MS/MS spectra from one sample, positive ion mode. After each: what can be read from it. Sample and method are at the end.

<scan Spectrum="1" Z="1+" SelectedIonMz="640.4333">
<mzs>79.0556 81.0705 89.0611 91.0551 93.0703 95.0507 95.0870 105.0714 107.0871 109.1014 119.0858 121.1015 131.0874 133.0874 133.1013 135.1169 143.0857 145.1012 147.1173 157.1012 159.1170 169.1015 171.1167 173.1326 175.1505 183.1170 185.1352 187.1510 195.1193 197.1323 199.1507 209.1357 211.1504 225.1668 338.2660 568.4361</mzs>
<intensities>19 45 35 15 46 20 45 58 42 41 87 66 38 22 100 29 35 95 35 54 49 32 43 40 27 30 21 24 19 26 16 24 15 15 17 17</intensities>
<annotation>"" "C6H9+" "" "C7H7+" "C7H9+" "" "" "" "" "C8H13+" "C9H11+" "C9H13+" "" "" "C10H13+" "C10H15+" "C11H11+" "C11H13+" "C11H15+" "C12H13+" "C12H15+" "C13H13+" "C13H15+" "C13H17+" "" "C14H15+" "" "" "" "C15H17+" "" "" "" "" "" ""</annotation>
</scan>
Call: Ion formula probably C42H58NO4+. Retention 368 s.

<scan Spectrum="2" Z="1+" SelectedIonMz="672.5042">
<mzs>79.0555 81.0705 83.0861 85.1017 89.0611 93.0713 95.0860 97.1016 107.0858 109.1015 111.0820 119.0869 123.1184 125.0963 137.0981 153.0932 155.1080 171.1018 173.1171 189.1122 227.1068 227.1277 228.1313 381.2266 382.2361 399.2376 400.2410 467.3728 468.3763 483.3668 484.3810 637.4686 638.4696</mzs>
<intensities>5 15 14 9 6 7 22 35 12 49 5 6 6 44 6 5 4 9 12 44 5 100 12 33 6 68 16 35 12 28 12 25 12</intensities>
<annotation>"" "C6H9+" "C6H11+" "C6H13+" "" "" "C7H11+" "C7H13+" "C8H11+" "C8H13+" "" "" "" "C8H13O+" "" "" "" "C9H15O3+" "C9H17O3+" "C9H17O4+" "C15H15O2+" "C12H19O4+" "" "" "" "C21H35O7+" "" "C28H51O5+" "" "C28H51O6+" "" "C37H65O8+ (loss of H2O + NH3)" ""</annotation>
</scan>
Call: Ion formula probably C37H70NO9+. Retention 368 s.

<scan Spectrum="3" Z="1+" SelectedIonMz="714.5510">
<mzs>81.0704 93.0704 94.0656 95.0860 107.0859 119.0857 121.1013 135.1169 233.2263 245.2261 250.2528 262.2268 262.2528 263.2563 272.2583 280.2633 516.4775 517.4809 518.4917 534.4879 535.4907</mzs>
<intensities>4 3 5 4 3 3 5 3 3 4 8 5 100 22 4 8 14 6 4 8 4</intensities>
<annotation>"C6H9+" "" "C6H8N+" "C7H11+" "" "" "C9H13+" "" "" "" "C17H32N+" "" "C18H32N+" "" "C16H34NO2+" "C18H34NO+" "C34H62NO2+" "" "" "C34H64NO3+" ""</annotation>
</scan>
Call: A weak lead: HexCer 34:2;O3, C40H75NO9, [M+H]+. Retention 381 s.

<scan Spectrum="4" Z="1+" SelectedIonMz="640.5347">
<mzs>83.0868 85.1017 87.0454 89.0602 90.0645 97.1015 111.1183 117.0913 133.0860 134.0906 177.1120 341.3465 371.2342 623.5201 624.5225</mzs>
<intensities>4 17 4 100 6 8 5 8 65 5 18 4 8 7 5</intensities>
<annotation>"" "C6H13+" "" "" "" "C7H13+" "" "C6H13O2+" "" "" "" "" "" "" ""</annotation>
</scan>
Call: Tentatively CCCCCCCCCCCCCCCCCCOCCOCCOCCOCCOCCOCCOCCOCCO or a related isomer (C34H70O9, [M+NH4]+). Retention 377 s.
Ranked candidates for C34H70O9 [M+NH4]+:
- CCCCCCCCCCCCCCCCCCOCCOCCOCCOCCOCCOCCOCCOCCO, p=62%
- something else, p=38%

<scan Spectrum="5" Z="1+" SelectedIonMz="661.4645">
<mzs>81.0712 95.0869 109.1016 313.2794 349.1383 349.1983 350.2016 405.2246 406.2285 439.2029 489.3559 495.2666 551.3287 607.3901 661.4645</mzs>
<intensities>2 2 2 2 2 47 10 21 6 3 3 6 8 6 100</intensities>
<annotation>"" "" "C8H13+" "" "" "C18H30NaO5+" "" "C21H34NaO6+" "" "" "C28H50NaO5+" "" "" "" "C37H66NaO8+ precursor"</annotation>
</scan>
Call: Ion formula probably C37H66NaO8+. Retention 381 s.
Ranked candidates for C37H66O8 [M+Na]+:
- CCCCCCCCCCCCCCCC(=O)OCC(O)COC(=O)CC=CCC1C(O)CC(O)C1C=CC(O)CCCCC, p=24%
- CCCCCC(O)C=CC1C(O)CC(O)C1CC=CCC(=O)OCC(O)COC(=O)CCCCCCCCCCCCC(C)C, p=13%
- something else, p=63%

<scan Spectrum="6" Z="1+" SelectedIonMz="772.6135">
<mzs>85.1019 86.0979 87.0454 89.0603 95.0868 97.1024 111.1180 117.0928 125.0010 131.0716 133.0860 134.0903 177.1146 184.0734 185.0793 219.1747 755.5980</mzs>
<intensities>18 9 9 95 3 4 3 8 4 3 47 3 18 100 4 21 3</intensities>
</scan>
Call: Small ions: 133.0860 C6H13O3+, 89.0603 C4H9O2+, 85.1019 C6H13+. Formula: undetermined. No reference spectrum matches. Retention 376 s.

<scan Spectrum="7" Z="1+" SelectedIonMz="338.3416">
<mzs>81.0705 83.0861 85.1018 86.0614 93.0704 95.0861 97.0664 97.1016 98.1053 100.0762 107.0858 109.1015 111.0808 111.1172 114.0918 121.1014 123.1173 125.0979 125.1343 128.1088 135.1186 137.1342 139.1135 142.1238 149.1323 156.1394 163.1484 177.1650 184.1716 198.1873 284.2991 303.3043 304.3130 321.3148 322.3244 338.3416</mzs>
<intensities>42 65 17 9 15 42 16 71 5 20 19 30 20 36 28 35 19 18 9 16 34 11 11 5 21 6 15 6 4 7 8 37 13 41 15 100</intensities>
<annotation>"C6H9+" "C6H11+" "C6H13+" "" "C7H9+" "C7H11+" "" "C7H13+" "" "C5H10NO+" "C8H11+" "C8H13+" "C7H11O+" "C8H15+" "C6H12NO+" "C9H13+" "C9H15+" "" "" "" "" "" "" "C8H16NO+" "C11H17+" "C9H18NO+" "C12H19+" "" "" "" "" "C22H39+ (loss of H2O + NH3)" "" "C22H41O+ (loss of NH3)" "" "C22H44NO+ precursor"</annotation>
</scan>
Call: C22H44NO+; most likely C22H43NO as [M+H]+. No structure assigned. Class: Fatty Acyls. Retention 374 s.

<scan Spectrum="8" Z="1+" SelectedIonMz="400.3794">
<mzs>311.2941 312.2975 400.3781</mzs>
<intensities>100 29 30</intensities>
<annotation>"C20H39O2+ (loss of C4H11NO)" "" "C24H50NO3+ precursor"</annotation>
</scan>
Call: Tentatively 2-hydroxyethyl-dimethyl-(2-octadecanoyloxyethyl)azanium, CCCCCCCCCCCCCCCCCC(=O)OCC[N+](C)(C)CCO or a related isomer (C24H50NO3, [M]+). Retention 370 s.
Ranked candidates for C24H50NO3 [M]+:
- 2-hydroxyethyl-dimethyl-(2-octadecanoyloxyethyl)azanium, CCCCCCCCCCCCCCCCCC(=O)OCC[N+](C)(C)CCO, p=59%
- something else, p=41%

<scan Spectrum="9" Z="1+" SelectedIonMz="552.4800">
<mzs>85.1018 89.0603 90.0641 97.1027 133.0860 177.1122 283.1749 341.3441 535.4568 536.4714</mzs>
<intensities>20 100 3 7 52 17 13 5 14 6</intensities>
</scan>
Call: Small ions: 133.0860 C6H13O3+, 89.0603 C4H9O2+, 85.1018 C6H13+. Formula: undetermined. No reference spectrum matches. Retention 379 s.

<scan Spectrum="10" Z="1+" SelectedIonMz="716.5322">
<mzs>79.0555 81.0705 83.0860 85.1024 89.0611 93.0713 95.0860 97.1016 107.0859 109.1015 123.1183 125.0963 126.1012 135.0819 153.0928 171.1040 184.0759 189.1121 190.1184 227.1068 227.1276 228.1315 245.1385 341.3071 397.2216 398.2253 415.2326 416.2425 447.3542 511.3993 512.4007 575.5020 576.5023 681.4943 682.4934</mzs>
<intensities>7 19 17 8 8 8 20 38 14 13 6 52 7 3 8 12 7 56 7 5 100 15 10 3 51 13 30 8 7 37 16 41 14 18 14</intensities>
<annotation>"" "C6H9+" "C6H11+" "" "" "" "C7H11+" "C7H13+" "C8H11+" "C8H13+" "" "C8H13O+" "" "" "" "C12H13N+•" "C12H10NO+" "C9H17O4+" "" "C15H15O2+" "C12H19O4+" "" "C12H21O5+" "" "" "" "C21H35O8+" "" "" "C30H55O6+" "" "C37H67O4+" "" "C39H69O9+ (loss of H2O + NH3)" ""</annotation>
</scan>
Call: Ion formula probably C39H74NO10+. Retention 370 s.

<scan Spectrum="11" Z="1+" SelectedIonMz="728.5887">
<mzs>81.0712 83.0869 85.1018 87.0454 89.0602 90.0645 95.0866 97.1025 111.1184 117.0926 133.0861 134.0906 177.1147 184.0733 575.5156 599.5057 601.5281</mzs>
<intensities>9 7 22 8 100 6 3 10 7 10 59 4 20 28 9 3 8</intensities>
<annotation>"" "" "C6H13+" "" "" "" "" "" "" "" "" "" "" "C9H12O4+•" "" "" ""</annotation>
</scan>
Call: Tentatively CCCCCCCCCCCCCCCCCCOCCOCCOCCOCCOCCOCCOCCOCCOCCOCCO or a related isomer (C38H78O11, [M+NH4]+). Class: Organooxygen compounds. This scan alone may not settle the call. Retention 376 s.
Ranked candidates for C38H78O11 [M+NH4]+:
- CCCCCCCCCCCCCCCCCCOCCOCCOCCOCCOCCOCCOCCOCCOCCOCCO, p=55%
- something else, p=45%

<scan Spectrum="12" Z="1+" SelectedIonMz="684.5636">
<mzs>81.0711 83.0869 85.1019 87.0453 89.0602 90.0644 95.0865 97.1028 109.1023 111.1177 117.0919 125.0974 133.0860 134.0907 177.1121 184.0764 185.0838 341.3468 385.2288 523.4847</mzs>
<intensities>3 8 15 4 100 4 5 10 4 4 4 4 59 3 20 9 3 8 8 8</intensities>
<annotation>"" "" "C6H13+" "" "" "" "C7H11+" "" "" "" "C6H13O2+" "" "" "" "" "C12H10NO+" "" "" "" ""</annotation>
</scan>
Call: [M+NH4]+ of C36H74O10; probably CCCCCCCCCCCCCCCCCCOCCOCCOCCOCCOCCOCCOCCOCCOCCO or a near isomer. Class: Organooxygen compounds. Retention 378 s.
Ranked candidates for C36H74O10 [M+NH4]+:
- CCCCCCCCCCCCCCCCCCOCCOCCOCCOCCOCCOCCOCCOCCOCCO, p=71%
- something else, p=29%

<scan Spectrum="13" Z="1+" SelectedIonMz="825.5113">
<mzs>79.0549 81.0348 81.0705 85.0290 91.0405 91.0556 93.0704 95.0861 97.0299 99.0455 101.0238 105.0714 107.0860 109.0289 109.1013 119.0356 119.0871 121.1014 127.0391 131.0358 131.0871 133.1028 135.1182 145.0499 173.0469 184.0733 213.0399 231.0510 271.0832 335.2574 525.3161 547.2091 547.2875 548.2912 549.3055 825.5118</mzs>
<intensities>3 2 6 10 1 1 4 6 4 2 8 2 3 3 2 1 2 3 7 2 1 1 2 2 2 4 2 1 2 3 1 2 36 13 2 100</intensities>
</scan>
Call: Small ions: 145.0499 C6H9O4+, 127.0391 C6H7O3+, 121.1014 C9H13+, 109.1013 C8H13+, 109.0289 C6H5O2+, 107.0860 C8H11+, 101.0238 C4H5O3+, 95.0861 C7H11+, 93.0704 C7H9+, 85.0290 C4H5O2+, 81.0705 C6H9+, 79.0549 C6H7+. Formula: undetermined. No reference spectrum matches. Retention 379 s.

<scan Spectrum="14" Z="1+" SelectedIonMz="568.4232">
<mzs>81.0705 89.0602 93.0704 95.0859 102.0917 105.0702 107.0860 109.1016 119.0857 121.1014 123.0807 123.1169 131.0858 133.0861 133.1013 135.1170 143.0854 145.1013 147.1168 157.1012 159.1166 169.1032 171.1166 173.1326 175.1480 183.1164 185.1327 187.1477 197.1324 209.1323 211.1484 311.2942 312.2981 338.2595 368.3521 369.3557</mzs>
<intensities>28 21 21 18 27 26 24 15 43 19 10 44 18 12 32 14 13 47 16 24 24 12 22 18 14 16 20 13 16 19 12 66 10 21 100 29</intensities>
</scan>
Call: Small ions: 173.1326 C13H17+, 171.1166 C13H15+, 159.1166 C12H15+, 157.1012 C12H13+, 147.1168 C11H15+, 145.1013 C11H13+, 143.0854 C11H11+, 135.1170 C10H15+, 133.1013 C10H13+, 133.0861 C6H13O3+, 131.0858 C10H11+, 123.1169 C9H15+, 123.0807 C8H11O+, 121.1014 C9H13+, 119.0857 C9H11+, 109.1016 C8H13+, 107.0860 C8H11+, 105.0702 C8H9+, 102.0917 C5H12NO+, 95.0859 C7H11+, 93.0704 C7H9+, 89.0602 C4H9O2+, 81.0705 C6H9+. Formula: undetermined. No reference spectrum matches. Retention 372 s.

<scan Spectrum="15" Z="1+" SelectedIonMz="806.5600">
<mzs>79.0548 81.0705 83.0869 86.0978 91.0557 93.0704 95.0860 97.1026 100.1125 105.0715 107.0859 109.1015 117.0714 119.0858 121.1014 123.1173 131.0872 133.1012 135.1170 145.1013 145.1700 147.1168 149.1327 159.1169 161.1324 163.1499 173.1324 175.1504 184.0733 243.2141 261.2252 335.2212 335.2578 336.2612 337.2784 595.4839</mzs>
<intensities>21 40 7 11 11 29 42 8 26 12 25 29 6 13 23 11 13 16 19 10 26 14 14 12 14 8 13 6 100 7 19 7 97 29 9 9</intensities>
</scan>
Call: Small ions: 173.1324 C13H17+, 161.1324 C12H17+, 159.1169 C12H15+, 149.1327 C11H17+, 147.1168 C11H15+, 145.1700 C8H21N2+, 145.1013 C11H13+, 135.1170 C10H15+, 133.1012 C10H13+, 123.1173 C9H15+, 121.1014 C9H13+, 119.0858 C9H11+, 109.1015 C8H13+, 107.0859 C8H11+, 100.1125 C6H14N+, 95.0860 C7H11+, 93.0704 C7H9+, 81.0705 C6H9+, 79.0548 C6H7+. Formula: undetermined. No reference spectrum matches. Retention 368 s.

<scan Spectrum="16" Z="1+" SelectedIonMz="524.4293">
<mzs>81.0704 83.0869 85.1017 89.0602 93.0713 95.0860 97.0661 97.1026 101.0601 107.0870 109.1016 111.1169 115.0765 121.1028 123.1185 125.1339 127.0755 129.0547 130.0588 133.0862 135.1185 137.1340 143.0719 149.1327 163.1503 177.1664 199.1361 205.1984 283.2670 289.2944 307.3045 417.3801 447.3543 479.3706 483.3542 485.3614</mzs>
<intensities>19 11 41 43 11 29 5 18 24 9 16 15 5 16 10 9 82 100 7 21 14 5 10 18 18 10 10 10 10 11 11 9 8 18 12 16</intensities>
<annotation>"C6H9+" "" "C6H13+" "" "" "C7H11+" "" "" "C5H9O2+" "" "C8H13+" "C8H15+" "" "" "" "" "C7H11O2+" "C6H9O3+" "" "" "" "" "" "C11H17+" "" "" "" "" "" "" "" "" "" "" "" ""</annotation>
</scan>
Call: Ion formula probably C31H58NO5+. Retention 370 s.

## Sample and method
Organism or sample type: Zea mays
Acquired on: Q-Exactive
Study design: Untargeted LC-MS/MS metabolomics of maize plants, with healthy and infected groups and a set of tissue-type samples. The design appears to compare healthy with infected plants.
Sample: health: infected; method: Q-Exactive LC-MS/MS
Study: 3D-Maize I
Keywords: Maize, Metabolomics, LC-MS/MS
